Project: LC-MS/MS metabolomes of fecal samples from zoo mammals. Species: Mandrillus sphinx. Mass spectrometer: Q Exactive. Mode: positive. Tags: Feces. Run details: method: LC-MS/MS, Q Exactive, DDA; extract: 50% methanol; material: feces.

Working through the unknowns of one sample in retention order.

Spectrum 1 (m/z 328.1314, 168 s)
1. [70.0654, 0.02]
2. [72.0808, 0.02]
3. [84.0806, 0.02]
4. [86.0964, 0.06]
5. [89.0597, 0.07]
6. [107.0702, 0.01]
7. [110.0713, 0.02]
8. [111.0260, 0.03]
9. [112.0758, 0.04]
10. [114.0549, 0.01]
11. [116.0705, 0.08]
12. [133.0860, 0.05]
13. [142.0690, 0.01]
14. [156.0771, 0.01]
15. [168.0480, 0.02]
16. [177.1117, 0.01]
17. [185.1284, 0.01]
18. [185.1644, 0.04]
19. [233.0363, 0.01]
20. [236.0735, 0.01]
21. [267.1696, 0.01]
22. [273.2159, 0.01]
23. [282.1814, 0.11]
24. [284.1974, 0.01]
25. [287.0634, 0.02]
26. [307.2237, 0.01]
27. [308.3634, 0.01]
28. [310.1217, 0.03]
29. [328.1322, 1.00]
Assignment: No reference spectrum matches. Formula: undetermined. Precursor loses H2O to 310.1217. Low-mass fragments fit 156.0771 C6H10N3O2+, 133.0860 C6H13O3+, 116.0705 C5H10NO2+, 114.0549 C5H8NO2+, 112.0758 C6H10NO+, 110.0713 C5H8N3+, 107.0702 C4H11O3+, 89.0597 C4H9O2+, 86.0964 C5H12N+, 84.0806 C5H10N+, 72.0808 C4H10N+, 70.0654 C4H8N+.

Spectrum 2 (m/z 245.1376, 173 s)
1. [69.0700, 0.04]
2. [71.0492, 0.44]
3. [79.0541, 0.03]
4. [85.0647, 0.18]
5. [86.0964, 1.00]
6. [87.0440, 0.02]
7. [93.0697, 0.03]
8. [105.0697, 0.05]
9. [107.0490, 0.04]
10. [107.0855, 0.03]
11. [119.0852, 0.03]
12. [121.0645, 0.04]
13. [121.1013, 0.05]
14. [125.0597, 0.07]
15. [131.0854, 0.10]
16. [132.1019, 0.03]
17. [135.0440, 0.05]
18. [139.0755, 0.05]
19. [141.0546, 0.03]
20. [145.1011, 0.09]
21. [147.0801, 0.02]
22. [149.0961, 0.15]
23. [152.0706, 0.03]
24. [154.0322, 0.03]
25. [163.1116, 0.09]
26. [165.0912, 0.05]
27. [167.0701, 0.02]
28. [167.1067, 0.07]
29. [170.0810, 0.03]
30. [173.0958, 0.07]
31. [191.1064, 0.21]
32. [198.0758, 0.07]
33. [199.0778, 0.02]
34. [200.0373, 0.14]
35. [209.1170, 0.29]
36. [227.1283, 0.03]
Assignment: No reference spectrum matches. Formula: undetermined. Precursor loses 2 H2O to 209.1170, 3 H2O to 191.1064. Low-mass fragments fit 167.1067 C10H15O2+, 145.1011 C11H13+, 139.0755 C8H11O2+, 131.0854 C10H11+, 125.0597 C7H9O2+, 121.1013 C9H13+, 105.0697 C8H9+, 86.0964 C5H12N+, 85.0647 C5H9O+, 71.0492 C4H7O+.

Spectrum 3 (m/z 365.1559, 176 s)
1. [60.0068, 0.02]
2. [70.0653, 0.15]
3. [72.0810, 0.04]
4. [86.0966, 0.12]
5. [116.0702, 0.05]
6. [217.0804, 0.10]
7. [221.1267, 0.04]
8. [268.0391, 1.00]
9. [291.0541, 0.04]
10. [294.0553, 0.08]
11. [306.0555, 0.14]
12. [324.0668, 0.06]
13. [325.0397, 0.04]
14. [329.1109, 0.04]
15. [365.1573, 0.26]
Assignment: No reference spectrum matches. Formula: undetermined. Low-mass fragments fit 116.0702 C5H10NO2+, 86.0966 C5H12N+, 70.0653 C4H8N+.

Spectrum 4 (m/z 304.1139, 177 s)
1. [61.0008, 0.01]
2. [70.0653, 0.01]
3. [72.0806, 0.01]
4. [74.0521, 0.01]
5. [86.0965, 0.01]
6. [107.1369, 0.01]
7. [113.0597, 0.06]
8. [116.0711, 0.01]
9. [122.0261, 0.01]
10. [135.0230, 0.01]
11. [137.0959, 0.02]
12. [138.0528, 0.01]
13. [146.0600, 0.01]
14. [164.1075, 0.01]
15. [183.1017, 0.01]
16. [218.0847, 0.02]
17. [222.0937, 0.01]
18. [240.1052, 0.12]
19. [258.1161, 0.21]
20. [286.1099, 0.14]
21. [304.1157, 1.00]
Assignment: Composition C14H19NNaO5+; not identified further. Another ion of the same compound would help confirm this.

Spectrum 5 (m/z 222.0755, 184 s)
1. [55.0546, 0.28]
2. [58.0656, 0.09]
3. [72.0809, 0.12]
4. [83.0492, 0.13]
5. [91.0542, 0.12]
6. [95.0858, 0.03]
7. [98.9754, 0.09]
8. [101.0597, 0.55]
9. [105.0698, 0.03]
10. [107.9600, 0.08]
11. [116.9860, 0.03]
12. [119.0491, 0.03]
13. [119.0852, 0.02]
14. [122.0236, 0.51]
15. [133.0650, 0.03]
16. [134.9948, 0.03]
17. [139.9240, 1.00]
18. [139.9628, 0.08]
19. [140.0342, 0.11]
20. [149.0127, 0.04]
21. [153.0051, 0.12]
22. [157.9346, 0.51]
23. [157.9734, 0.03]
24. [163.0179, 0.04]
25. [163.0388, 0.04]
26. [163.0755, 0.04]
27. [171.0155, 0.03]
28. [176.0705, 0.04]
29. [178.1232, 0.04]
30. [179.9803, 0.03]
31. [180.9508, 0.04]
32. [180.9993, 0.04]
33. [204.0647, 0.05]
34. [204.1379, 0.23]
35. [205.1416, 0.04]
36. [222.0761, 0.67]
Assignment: Composition C11H12NO4+; not identified further. Another ion of the same compound would help confirm this.

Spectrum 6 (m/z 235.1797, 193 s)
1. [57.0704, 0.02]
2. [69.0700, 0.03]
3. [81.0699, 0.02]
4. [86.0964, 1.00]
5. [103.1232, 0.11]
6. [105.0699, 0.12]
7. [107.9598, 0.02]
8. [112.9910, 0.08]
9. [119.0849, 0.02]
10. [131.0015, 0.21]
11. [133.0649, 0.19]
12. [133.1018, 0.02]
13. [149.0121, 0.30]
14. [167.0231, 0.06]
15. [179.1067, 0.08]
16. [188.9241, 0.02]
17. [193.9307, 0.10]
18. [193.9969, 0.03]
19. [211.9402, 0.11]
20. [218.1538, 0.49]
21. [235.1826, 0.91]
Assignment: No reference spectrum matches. Formula: undetermined. Precursor loses NH3 to 218.1538. Low-mass fragments fit 105.0699 C8H9+, 103.1232 C5H15N2+, 86.0964 C5H12N+.

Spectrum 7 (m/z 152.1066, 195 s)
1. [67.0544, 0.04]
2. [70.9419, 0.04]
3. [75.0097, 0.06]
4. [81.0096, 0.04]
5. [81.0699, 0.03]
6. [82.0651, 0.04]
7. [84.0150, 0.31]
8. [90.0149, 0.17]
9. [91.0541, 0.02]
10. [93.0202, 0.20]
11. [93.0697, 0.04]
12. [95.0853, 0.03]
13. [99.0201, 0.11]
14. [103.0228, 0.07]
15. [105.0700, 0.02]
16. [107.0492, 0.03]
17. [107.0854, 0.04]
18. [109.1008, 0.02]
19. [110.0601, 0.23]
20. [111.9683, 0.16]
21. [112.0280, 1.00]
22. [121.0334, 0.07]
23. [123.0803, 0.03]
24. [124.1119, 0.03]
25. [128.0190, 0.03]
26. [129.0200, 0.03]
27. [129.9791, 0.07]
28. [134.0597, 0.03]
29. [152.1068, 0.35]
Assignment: Tentative composition C9H14NO+. Another ion of the same compound would help confirm this. Some main peaks are unassigned, so the spectrum may be mixed.

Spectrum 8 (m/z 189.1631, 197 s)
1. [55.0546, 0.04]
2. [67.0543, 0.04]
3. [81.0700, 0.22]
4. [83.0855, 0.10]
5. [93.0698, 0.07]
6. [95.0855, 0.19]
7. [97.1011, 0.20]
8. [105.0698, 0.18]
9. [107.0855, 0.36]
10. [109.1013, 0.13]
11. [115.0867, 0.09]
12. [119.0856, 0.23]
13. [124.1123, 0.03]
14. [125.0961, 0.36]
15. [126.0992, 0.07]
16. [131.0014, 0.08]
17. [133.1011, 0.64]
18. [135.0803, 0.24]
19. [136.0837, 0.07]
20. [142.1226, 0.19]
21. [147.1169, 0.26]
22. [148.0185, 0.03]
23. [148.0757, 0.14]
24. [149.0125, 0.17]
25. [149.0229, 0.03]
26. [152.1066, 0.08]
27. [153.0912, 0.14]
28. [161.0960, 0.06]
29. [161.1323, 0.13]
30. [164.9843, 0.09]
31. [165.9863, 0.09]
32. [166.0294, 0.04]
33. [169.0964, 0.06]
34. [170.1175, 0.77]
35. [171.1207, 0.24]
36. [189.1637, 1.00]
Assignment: Composition C14H21+; not identified further.

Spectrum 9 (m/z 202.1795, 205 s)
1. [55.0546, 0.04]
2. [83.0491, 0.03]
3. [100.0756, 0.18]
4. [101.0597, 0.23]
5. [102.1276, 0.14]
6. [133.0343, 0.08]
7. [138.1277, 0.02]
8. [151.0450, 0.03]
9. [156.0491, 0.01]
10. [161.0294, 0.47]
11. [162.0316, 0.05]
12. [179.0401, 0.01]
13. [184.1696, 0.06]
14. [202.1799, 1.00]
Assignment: Composition C11H24NO2+; not identified further.
Annotated peaks: 55.0546 = C4H7+; 83.0491 = C5H7O+; 100.0756 = C5H10NO+; 101.0597 = C5H9O2+; 102.1276 = C6H16N+; 138.1277 = C9H16N+ (C2H8O2 lost); 184.1696 = C11H22NO+ (H2O lost); 202.1799 = precursor

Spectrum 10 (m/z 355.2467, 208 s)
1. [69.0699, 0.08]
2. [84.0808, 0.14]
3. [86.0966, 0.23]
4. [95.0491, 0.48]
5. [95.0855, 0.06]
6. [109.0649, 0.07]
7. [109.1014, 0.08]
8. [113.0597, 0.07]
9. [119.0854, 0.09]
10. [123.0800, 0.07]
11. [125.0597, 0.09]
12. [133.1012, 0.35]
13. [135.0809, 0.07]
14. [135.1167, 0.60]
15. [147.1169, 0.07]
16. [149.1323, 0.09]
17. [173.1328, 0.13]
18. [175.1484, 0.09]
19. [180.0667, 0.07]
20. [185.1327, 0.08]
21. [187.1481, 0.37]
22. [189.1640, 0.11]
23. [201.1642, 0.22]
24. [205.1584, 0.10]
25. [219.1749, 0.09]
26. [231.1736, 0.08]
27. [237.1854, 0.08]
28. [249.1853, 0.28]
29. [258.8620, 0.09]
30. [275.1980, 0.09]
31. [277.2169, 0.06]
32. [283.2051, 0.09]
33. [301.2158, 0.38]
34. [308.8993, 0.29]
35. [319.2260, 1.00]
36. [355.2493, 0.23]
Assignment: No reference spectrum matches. Formula: undetermined. Precursor loses 2 H2O to 319.2260, 3 H2O to 301.2158. Low-mass fragments fit 173.1328 C13H17+, 149.1323 C11H17+, 147.1169 C11H15+, 135.1167 C10H15+, 133.1012 C10H13+, 125.0597 C7H9O2+, 123.0800 C8H11O+, 119.0854 C9H11+, 113.0597 C6H9O2+, 109.1014 C8H13+, 109.0649 C7H9O+, 95.0855 C7H11+, 95.0491 C6H7O+, 86.0966 C5H12N+, 84.0808 C5H10N+, 69.0699 C5H9+.

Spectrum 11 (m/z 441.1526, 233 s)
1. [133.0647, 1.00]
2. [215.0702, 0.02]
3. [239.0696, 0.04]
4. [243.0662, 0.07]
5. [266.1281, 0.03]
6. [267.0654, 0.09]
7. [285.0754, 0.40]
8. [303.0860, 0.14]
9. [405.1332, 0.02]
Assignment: Tentative composition C24H25O8+.
Annotated peaks: 133.0647 = C9H9O+; 267.0654 = C16H11O4+; 285.0754 = C16H13O5+; 303.0860 = C16H15O6+

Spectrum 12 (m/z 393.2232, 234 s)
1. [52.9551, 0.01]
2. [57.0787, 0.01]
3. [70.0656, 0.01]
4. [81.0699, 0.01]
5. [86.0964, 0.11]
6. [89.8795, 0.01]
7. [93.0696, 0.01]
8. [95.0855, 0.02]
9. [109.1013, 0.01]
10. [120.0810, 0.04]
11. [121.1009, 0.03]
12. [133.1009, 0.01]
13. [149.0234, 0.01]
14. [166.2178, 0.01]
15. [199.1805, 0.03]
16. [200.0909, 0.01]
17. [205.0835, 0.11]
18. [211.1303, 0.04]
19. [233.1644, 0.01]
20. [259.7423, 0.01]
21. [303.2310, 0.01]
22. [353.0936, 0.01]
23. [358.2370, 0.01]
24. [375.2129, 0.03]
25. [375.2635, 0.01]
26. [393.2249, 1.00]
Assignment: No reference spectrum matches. Formula: undetermined. Precursor loses H2O to 375.2129. Low-mass fragments fit 133.1009 C10H13+, 121.1009 C9H13+, 120.0810 C8H10N+, 109.1013 C8H13+, 95.0855 C7H11+, 93.0696 C7H9+, 86.0964 C5H12N+, 81.0699 C6H9+, 70.0656 C4H8N+.

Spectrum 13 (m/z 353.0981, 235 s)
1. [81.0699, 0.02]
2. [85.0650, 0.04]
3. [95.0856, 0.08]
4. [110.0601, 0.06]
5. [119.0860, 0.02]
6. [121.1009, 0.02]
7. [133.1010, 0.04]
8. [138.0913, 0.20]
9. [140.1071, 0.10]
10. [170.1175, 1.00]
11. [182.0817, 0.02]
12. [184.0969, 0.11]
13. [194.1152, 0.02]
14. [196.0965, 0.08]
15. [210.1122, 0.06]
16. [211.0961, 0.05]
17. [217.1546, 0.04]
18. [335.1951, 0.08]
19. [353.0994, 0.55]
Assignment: Tentative composition C18H18NaO6+. A better scan would help confirm this. Some main peaks are unassigned, so the spectrum may be mixed.

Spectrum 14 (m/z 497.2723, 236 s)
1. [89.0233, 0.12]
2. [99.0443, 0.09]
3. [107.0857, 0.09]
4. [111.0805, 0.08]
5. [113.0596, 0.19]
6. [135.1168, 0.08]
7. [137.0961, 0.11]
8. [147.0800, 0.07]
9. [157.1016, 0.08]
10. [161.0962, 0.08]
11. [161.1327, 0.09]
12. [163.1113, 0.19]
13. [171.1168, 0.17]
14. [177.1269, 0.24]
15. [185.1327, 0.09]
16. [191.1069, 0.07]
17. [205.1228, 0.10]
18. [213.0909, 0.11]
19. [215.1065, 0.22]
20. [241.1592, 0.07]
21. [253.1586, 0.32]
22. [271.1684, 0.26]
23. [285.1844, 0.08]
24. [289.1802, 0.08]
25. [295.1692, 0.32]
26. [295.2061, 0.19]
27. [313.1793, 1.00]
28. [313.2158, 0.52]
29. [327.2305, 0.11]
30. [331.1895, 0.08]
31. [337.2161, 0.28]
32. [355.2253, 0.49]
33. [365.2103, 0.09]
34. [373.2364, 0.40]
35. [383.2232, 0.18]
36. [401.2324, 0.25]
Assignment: Tentative composition C25H38N4NaO5+. A better scan would help confirm this.
Possible structures for C25H38N4O5 [M+Na]+ (probability): CC(C)CC(NC(=O)C1CCCN1C(=O)C(Cc1ccccc1)NC(=O)C(N)C(C)C)C(=O)O (in silico), p=6%; CCC(C)C(NC(=O)C1CCCN1C(=O)C(Cc1ccccc1)NC(=O)C(N)C(C)C)C(=O)O (in silico), p=4%; other, p=90%
Annotated peaks: 89.0233 = C3H5O3+; 99.0443 = C5H7O2+; 107.0857 = C8H11+; 111.0805 = C7H11O+; 113.0596 = C6H9O2+; 135.1168 = C10H15+; 137.0961 = C9H13O+; 147.0800 = C10H11O+; 157.1016 = C12H13+; 161.0962 = C11H13O+; 161.1327 = C12H17+; 163.1113 = C11H15O+; 171.1168 = C13H15+; 177.1269 = C12H17O+; 185.1327 = C14H17+; 191.1069 = C12H15O2+; 205.1228 = C13H17O2+; 213.0909 = C14H13O2+; 215.1065 = C14H15O2+; 241.1592 = C17H21O+; 253.1586 = C18H21O+; 271.1684 = C18H23O2+; 285.1844 = C19H25O2+; 289.1802 = C18H25O3+; 295.1692 = C20H23O2+; 295.2061 = C21H27O+; 313.1793 = C20H25O3+; 313.2158 = C21H29O2+; 327.2305 = C20H29N3O+•; 337.2161 = C23H29O2+; 355.2253 = C21H29N3O2+•

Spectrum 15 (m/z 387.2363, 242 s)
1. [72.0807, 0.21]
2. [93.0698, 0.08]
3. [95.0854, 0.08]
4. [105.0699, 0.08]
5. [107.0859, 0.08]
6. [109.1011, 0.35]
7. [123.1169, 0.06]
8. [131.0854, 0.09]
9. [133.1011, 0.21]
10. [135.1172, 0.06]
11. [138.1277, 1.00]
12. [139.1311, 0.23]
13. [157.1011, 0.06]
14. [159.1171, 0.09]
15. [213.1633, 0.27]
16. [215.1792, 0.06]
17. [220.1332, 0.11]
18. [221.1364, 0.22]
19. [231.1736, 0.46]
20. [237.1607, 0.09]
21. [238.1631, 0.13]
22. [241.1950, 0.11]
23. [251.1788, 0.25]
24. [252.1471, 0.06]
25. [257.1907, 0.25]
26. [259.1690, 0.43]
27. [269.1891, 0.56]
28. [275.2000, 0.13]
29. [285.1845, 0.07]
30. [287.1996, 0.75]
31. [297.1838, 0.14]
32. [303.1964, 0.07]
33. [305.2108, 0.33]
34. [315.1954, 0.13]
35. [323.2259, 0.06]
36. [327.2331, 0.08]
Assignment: Tentative composition C20H35O7+.
Annotated peaks: 93.0698 = C7H9+; 95.0854 = C7H11+; 105.0699 = C8H9+; 107.0859 = C8H11+; 109.1011 = C8H13+; 123.1169 = C9H15+; 131.0854 = C10H11+; 133.1011 = C10H13+; 135.1172 = C10H15+; 157.1011 = C12H13+; 159.1171 = C12H15+; 241.1950 = C18H25+; 251.1788 = C19H23+; 257.1907 = C18H25O+; 259.1690 = C17H23O2+; 269.1891 = C19H25O+; 275.2000 = C18H27O2+; 285.1845 = C19H25O2+; 287.1996 = C19H27O2+; 297.1838 = C20H25O2+ (H10O5 lost); 305.2108 = C19H29O3+ (CH6O4 lost); 315.1954 = C20H27O3+ (H8O4 lost)
